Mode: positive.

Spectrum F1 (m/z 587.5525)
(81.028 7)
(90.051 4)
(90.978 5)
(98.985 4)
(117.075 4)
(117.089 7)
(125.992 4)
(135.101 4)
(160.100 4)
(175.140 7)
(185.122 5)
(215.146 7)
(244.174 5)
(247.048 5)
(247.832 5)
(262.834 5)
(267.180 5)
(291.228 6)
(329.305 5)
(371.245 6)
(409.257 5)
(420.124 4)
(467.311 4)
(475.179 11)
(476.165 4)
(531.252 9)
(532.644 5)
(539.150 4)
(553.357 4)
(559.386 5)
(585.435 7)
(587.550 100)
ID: Ion formula probably C36H72N2NaO2+. This ion alone may not settle the call. Retention 543 s.

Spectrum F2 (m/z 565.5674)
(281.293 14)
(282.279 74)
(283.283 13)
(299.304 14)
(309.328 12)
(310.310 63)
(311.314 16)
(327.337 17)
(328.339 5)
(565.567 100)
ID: Likely N-[2-(hexadecanoylamino)ethyl]octadecanamide, CCCCCCCCCCCCCCCCCC(=O)NCCNC(=O)CCCCCCCCCCCCCCC or a close isomer (C36H72N2O2, [M+H]+). Estimated probability 0.73. Retention 543 s.
Ranked candidates for C36H72N2O2 [M+H]+: N-[2-(hexadecanoylamino)ethyl]octadecanamide, CCCCCCCCCCCCCCCCCC(=O)NCCNC(=O)CCCCCCCCCCCCCCC (73%) | something else (27%)
Fragment ions: m/z 565.567 precursor | m/z 327.337 C20H43N2O+ | m/z 310.310 C20H40NO+ | m/z 309.328 C20H41N2+ | m/z 299.304 C18H39N2O+ | m/z 282.279 C18H36NO+ | m/z 281.293 C18H37N2+

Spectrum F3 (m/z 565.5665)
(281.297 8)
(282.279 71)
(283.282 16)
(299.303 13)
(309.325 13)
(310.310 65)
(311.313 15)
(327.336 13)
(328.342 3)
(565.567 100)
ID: Likely N-[2-(hexadecanoylamino)ethyl]octadecanamide, CCCCCCCCCCCCCCCCCC(=O)NCCNC(=O)CCCCCCCCCCCCCCC or a close isomer (C36H72N2O2, [M+H]+). Estimated probability 0.73. Retention 544 s.
Ranked candidates for C36H72N2O2 [M+H]+: N-[2-(hexadecanoylamino)ethyl]octadecanamide, CCCCCCCCCCCCCCCCCC(=O)NCCNC(=O)CCCCCCCCCCCCCCC (73%) | something else (27%)
Fragment ions: m/z 565.567 precursor | m/z 327.336 C20H43N2O+ | m/z 310.310 C20H40NO+ | m/z 309.325 C20H41N2+ | m/z 299.303 C18H39N2O+ | m/z 282.279 C18H36NO+

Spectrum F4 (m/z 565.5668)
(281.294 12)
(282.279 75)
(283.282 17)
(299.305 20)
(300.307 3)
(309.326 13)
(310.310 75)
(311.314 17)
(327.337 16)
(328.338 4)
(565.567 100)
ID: Likely N-[2-(hexadecanoylamino)ethyl]octadecanamide, CCCCCCCCCCCCCCCCCC(=O)NCCNC(=O)CCCCCCCCCCCCCCC or a close isomer (C36H72N2O2, [M+H]+). Estimated probability 0.73. Retention 545 s.
Ranked candidates for C36H72N2O2 [M+H]+: N-[2-(hexadecanoylamino)ethyl]octadecanamide, CCCCCCCCCCCCCCCCCC(=O)NCCNC(=O)CCCCCCCCCCCCCCC (73%) | something else (27%)
Fragment ions: m/z 565.567 precursor | m/z 327.337 C20H43N2O+ | m/z 310.310 C20H40NO+ | m/z 309.326 C20H41N2+ | m/z 299.305 C18H39N2O+ | m/z 282.279 C18H36NO+ | m/z 281.294 C18H37N2+

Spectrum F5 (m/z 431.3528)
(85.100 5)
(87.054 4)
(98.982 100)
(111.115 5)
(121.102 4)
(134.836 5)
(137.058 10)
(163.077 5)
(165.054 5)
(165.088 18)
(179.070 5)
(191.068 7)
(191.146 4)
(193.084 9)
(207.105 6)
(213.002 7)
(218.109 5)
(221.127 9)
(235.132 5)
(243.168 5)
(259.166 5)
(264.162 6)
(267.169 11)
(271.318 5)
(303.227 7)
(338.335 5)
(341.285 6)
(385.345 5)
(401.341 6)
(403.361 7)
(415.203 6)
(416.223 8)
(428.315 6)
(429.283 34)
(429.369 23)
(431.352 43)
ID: Ion formula probably C28H47O3+. Much of the strong signal is not assigned to this ion. Retention 545 s.

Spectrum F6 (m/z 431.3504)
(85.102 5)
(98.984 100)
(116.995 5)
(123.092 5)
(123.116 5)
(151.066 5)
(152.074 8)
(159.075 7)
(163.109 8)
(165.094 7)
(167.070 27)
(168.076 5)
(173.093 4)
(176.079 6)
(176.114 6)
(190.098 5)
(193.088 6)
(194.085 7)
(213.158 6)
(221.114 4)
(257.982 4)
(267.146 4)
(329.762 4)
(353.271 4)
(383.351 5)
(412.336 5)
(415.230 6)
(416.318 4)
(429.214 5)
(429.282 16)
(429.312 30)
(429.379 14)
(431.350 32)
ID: Ion formula probably C28H47O3+. This scan alone may not settle the call. Much of the strong signal is not assigned to this ion. Retention 546 s.

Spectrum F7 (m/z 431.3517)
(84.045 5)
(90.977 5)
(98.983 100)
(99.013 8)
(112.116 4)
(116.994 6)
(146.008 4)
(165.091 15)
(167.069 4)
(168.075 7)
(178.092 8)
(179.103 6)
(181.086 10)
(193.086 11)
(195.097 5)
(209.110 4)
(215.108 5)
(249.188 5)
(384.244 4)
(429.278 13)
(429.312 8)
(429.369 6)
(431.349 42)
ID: Ion formula probably C28H47O3+. This scan alone may not settle the call. Much of the strong signal is not assigned to this ion. Retention 547 s.

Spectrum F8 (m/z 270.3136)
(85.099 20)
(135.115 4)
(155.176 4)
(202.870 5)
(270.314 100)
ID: Ion formula probably C18H40N+. This scan alone may not settle the call. Retention 547 s.

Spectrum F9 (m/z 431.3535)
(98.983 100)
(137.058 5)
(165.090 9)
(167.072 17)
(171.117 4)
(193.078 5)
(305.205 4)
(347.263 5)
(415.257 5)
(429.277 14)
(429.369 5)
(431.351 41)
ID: Composition C28H47O3+; not identified further. This scan alone may not settle the call. Much of the strong signal is not assigned to this ion. Retention 548 s.

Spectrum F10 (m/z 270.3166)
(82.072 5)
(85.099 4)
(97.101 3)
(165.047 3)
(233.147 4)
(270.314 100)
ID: Ion formula probably C18H40N+. This scan alone may not settle the call. Retention 551 s.

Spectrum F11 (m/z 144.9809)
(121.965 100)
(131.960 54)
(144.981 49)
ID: Reads as inorganic or metal-containing ion. Estimated probability 0.80. Retention 553 s.

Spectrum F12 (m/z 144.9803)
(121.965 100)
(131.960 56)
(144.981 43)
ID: Reads as inorganic or metal-containing ion. Estimated probability 0.80. Retention 555 s.

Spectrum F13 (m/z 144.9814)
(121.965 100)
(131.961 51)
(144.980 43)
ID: Reads as inorganic or metal-containing ion. Estimated probability 0.80. Retention 556 s.

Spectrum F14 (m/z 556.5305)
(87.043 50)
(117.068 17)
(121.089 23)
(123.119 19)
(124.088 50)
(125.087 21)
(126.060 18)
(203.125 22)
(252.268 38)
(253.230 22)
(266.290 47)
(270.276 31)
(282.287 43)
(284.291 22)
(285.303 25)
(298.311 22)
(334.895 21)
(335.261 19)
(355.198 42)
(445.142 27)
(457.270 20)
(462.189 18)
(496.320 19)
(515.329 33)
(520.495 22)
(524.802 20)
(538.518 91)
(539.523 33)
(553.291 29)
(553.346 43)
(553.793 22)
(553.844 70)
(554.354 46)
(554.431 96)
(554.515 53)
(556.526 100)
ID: Ion formula probably C34H70NO4+. Much of the strong signal is not assigned to this ion. Retention 560 s.

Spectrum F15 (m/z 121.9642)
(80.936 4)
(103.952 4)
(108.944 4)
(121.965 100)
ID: Reads as inorganic or metal-containing ion. Estimated probability 0.80. Retention 560 s.

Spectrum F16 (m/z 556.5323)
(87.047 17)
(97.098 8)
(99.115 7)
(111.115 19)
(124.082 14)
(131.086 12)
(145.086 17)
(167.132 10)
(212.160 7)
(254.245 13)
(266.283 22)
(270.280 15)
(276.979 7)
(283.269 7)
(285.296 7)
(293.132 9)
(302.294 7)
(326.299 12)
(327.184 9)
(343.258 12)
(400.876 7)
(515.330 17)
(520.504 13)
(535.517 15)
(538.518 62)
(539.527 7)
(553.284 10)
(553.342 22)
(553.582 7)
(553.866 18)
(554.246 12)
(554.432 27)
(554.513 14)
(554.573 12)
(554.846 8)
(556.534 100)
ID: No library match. No confident formula. Precursor loses H2O to 538.518. Low-mass fragments fit 131.086 C10H11+. Retention 561 s.

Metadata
Species: Homo sapiens
MS platform: maXis
Study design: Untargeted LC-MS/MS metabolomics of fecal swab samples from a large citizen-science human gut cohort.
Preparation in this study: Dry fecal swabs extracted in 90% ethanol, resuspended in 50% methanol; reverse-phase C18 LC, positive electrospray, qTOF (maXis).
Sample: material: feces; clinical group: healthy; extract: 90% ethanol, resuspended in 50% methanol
Study: AmericanGut3K dataset
